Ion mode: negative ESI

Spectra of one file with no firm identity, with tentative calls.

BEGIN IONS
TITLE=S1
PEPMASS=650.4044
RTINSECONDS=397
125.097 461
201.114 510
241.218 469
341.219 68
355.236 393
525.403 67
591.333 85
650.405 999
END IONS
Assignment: Neutral losses: C3H9N to 591.333. Fragments with one fitting formula: 125.097 C8H13O-.

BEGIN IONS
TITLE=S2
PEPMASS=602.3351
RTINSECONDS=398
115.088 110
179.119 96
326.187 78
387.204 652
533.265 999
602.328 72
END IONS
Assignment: Fragments with one fitting formula: 115.088 C5H11N2O-. Tentative formulas, best first: C34H44N5O5- (100% of fragment height).

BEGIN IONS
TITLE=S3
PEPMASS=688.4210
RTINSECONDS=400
78.959 51 O3P-
97.066 29 C6H9O-
122.985 19
125.097 550 C8H13O-
168.043 35 C4H11NO4P-
169.087 28 C9H13O3-
201.114 639 C10H17O4-
224.070 19
279.233 578 C18H31O2-
444.350 31 C28H46NO3-
504.308 50
629.347 97 C32H54O10P- (loss of C3H9N)
688.421 999 C35H63NO10P- (precursor)
END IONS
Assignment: Ion formula probably C35H63NO10P-.

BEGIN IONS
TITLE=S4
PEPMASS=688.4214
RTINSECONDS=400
78.959 44 O3P-
97.066 30 C6H9O-
122.986 22 C2H4O4P-
125.097 534 C8H13O-
168.044 29 C4H11NO4P-
169.087 24 C9H13O3-
187.099 17
201.114 521 C10H17O4-
224.069 21
279.233 514 C18H31O2-
355.235 30
444.348 38 C28H46NO3-
504.310 36 C25H47NO7P- (loss of C10H16O3)
629.347 84 C32H54O10P- (loss of C3H9N)
650.454 23
688.421 999 C35H63NO10P- (precursor)
END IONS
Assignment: Ion formula probably C35H63NO10P-.

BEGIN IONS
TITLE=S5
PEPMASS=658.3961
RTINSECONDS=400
88.040 69 C3H6NO2-
193.135 59 C11H17N2O-
228.172 63 C11H22N3O2-
327.204 136 C15H27N4O4-
341.220 156 C16H29N4O4-
348.266 48 C20H34N3O2-
410.241 48 C19H32N5O5-
497.371 124 C26H49N4O5- (loss of C6H8ClNO2)
622.419 777 C32H56N5O7- (loss of HCl)
658.396 999 C32H57ClN5O7- (precursor)
END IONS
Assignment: Likely formula C32H57N5O7 ([M+Cl]-, ion C32H57ClN5O7-). Class: Peptidomimetics.
Candidates for C32H57N5O7 [M+Cl]-, with the chance of each: emericellamide F, CCCCCCCCC(C)C1CC(=O)NCC(=O)NC(C(C)C)C(=O)NC(CC(C)C)C(=O)NC(C)C(=O)NC(C)C(=O)O1 (0.09); emericellamide E, CCCCCCCCCC1OC(=O)C(C)NC(=O)C(C)NC(=O)C(CC(C)C)NC(=O)C(C(C)C)NC(=O)CNC(=O)C1C (0.08); not listed (0.83)

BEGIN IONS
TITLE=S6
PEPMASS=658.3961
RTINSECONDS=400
327.204 161 C15H27N4O4-
341.220 114 C16H29N4O4-
497.372 112
622.419 738 C32H56N5O7- (loss of HCl)
658.397 999 C32H57ClN5O7- (precursor)
END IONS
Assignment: Likely formula C32H57N5O7 ([M+Cl]-, ion C32H57ClN5O7-). Class: Peptidomimetics.

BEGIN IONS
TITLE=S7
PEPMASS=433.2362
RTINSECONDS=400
78.959 169 O3P-
152.996 999 C3H6O5P-
171.007 53 C3H8O6P-
433.236 526 C21H38O7P- (precursor)
END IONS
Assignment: Likely the lipid LPA 18:2 (C21H39O7P, [M-H]-).

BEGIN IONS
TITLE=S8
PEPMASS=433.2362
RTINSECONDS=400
78.959 245 O3P-
152.996 999 C3H6O5P-
227.048 95 C10H12O4P-
433.236 660 C21H38O7P- (precursor)
END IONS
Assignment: Likely the lipid LPA 18:2 (C21H39O7P, [M-H]-).

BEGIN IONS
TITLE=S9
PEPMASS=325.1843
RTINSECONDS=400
78.959 56
152.996 68
183.012 799 C8H7O3S- (loss of C10H22)
197.028 34 C9H9O3S- (loss of C9H20)
325.185 999 C18H29O3S- (precursor)
END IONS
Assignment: Tentatively Dodecylbenzenesulfonic acid, CCCCCCCCCCCCc1ccc(S(=O)(=O)O)cc1 or a related isomer (C18H30O3S, [M-H]-). Class: Benzene and substituted derivatives.
Candidates for C18H30O3S [M-H]-, with the chance of each: Dodecylbenzenesulfonic acid, CCCCCCCCCCCCc1ccc(S(=O)(=O)O)cc1 (0.48); 4-dodecan-3-ylbenzenesulfonic acid, CCCCCCCCCC(CC)c1ccc(S(=O)(=O)O)cc1 (0.11); 2-dodecylbenzenesulfonic acid, CCCCCCCCCCCCc1ccccc1S(=O)(=O)O (0.03); 3-dodecylbenzenesulfonic acid, CCCCCCCCCCCCc1cccc(S(=O)(=O)O)c1 (0.03); not listed (0.35)

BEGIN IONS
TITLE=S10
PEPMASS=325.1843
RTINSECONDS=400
78.959 40
152.996 45
183.012 830 C8H7O3S- (loss of C10H22)
216.010 46
325.184 999 C18H29O3S- (precursor)
END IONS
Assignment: Likely formula C18H30O3S ([M-H]-, ion C18H29O3S-). Class: Benzene and substituted derivatives.
Candidates for C18H30O3S [M-H]-, with the chance of each: Dodecylbenzenesulfonic acid, CCCCCCCCCCCCc1ccc(S(=O)(=O)O)cc1 (0.30); 4-dodecan-3-ylbenzenesulfonic acid, CCCCCCCCCC(CC)c1ccc(S(=O)(=O)O)cc1 (0.11); 2-dodecylbenzenesulfonic acid, CCCCCCCCCCCCc1ccccc1S(=O)(=O)O (0.03); not listed (0.56)

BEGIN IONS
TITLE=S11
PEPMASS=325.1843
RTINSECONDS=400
152.996 79
183.012 779 C8H7O3S- (loss of C10H22)
197.028 97 C9H9O3S- (loss of C9H20)
325.185 999 C18H29O3S- (precursor)
END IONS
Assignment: Tentatively Dodecylbenzenesulfonic acid, CCCCCCCCCCCCc1ccc(S(=O)(=O)O)cc1 or a related isomer (C18H30O3S, [M-H]-). Class: Benzene and substituted derivatives.
Candidates for C18H30O3S [M-H]-, with the chance of each: Dodecylbenzenesulfonic acid, CCCCCCCCCCCCc1ccc(S(=O)(=O)O)cc1 (0.41); 4-dodecan-3-ylbenzenesulfonic acid, CCCCCCCCCC(CC)c1ccc(S(=O)(=O)O)cc1 (0.11); 2-dodecylbenzenesulfonic acid, CCCCCCCCCCCCc1ccccc1S(=O)(=O)O (0.08); not listed (0.40)

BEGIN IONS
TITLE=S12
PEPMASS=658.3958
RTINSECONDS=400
88.040 216 C3H6NO2-
115.088 114 C5H11N2O-
193.134 143 C11H17N2O-
210.161 209 C11H20N3O-
228.172 205 C11H22N3O2-
327.203 136 C15H27N4O4-
341.219 247 C16H29N4O4-
497.371 221 C26H49N4O5- (loss of C6H8ClNO2)
622.419 999 C32H56N5O7- (loss of HCl)
658.395 112 C32H57ClN5O7- (precursor)
END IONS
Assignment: Likely formula C32H57N5O7 ([M+Cl]-, ion C32H57ClN5O7-).
Candidates for C32H57N5O7 [M+Cl]-, with the chance of each: emericellamide F, CCCCCCCCC(C)C1CC(=O)NCC(=O)NC(C(C)C)C(=O)NC(CC(C)C)C(=O)NC(C)C(=O)NC(C)C(=O)O1 (0.09); emericellamide E, CCCCCCCCCC1OC(=O)C(C)NC(=O)C(C)NC(=O)C(CC(C)C)NC(=O)C(C(C)C)NC(=O)CNC(=O)C1C (0.08); not listed (0.83)

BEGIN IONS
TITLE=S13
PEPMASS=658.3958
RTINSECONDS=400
88.040 243 C3H6NO2-
193.135 137 C11H17N2O-
210.161 179 C11H20N3O-
228.172 175 C11H22N3O2-
327.204 195 C15H27N4O4-
341.219 152 C16H29N4O4-
497.372 196
622.419 999 C32H56N5O7- (loss of HCl)
END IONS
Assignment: Likely formula C32H57N5O7 ([M+Cl]-, ion C32H57ClN5O7-). Class: Peptidomimetics.
Candidates for C32H57N5O7 [M+Cl]-, with the chance of each: emericellamide F, CCCCCCCCC(C)C1CC(=O)NCC(=O)NC(C(C)C)C(=O)NC(CC(C)C)C(=O)NC(C)C(=O)NC(C)C(=O)O1 (0.09); emericellamide E, CCCCCCCCCC1OC(=O)C(C)NC(=O)C(C)NC(=O)C(CC(C)C)NC(=O)C(C(C)C)NC(=O)CNC(=O)C1C (0.08); not listed (0.83)

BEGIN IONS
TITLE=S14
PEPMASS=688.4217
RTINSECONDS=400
78.959 51 O3P-
97.066 32 C6H9O-
125.097 572 C8H13O-
168.044 32 C4H11NO4P-
187.098 24 C9H15O4-
201.114 575 C10H17O4-
279.233 581 C18H31O2-
444.348 40 C28H46NO3-
504.311 41 C25H47NO7P- (loss of C10H16O3)
629.348 88 C32H54O10P- (loss of C3H9N)
688.421 999 C35H63NO10P- (precursor)
END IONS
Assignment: Ion formula probably C35H63NO10P-.

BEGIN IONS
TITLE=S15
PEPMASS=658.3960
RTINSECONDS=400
88.040 73 C3H6NO2-
228.172 58 C11H22N3O2-
327.204 174 C15H27N4O4-
341.220 128 C16H29N4O4-
497.372 144
622.420 818 C32H56N5O7- (loss of HCl)
658.397 999 C32H57ClN5O7- (precursor)
END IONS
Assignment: Likely formula C32H57N5O7 ([M+Cl]-, ion C32H57ClN5O7-). Class: Peptidomimetics.
Candidates for C32H57N5O7 [M+Cl]-, with the chance of each: emericellamide F, CCCCCCCCC(C)C1CC(=O)NCC(=O)NC(C(C)C)C(=O)NC(CC(C)C)C(=O)NC(C)C(=O)NC(C)C(=O)O1 (0.09); emericellamide E, CCCCCCCCCC1OC(=O)C(C)NC(=O)C(C)NC(=O)C(CC(C)C)NC(=O)C(C(C)C)NC(=O)CNC(=O)C1C (0.08); not listed (0.83)

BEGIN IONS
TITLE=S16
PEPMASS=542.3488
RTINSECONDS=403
71.014 469 C3H3O2-
114.020 999 C4H4NO3-
498.324 368 C30H44NO5- (loss of C2H4O)
542.352 541 C32H48NO6- (precursor)
END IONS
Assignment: Ion formula probably C32H48NO6-.

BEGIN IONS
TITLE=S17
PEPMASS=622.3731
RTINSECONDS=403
78.959 33 O3P-
97.066 17 C6H9O-
125.097 323 C8H13O-
140.012 40 C2H7NO4P-
152.996 14
187.098 374 C9H15O4-
196.038 40 C5H11NO5P-
230.140 21 C11H20NO4-
255.233 112 C16H31O2-
366.133 49 C14H25NO8P-
452.280 20 C21H43NO7P- (loss of C9H14O3)
622.373 999 C30H57NO10P- (precursor)
END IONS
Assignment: Tentatively the lipid PE 25:1;O2 (C30H58NO10P, [M-H]-).

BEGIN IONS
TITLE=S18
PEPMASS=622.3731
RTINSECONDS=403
78.959 38 O3P-
125.097 351 C8H13O-
140.012 44 C2H7NO4P-
187.098 396 C9H15O4-
196.038 42 C5H11NO5P-
255.233 122 C16H31O2-
366.133 55 C14H25NO8P-
622.371 999 C30H57NO10P- (precursor)
END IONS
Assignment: Tentatively the lipid PE 25:1;O2 (C30H58NO10P, [M-H]-).

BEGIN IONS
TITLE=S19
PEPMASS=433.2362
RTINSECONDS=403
78.959 178 O3P-
152.996 999 C3H6O5P-
433.235 440 C21H38O7P- (precursor)
END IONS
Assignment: Tentatively the lipid LPA 18:2 (C21H39O7P, [M-H]-).
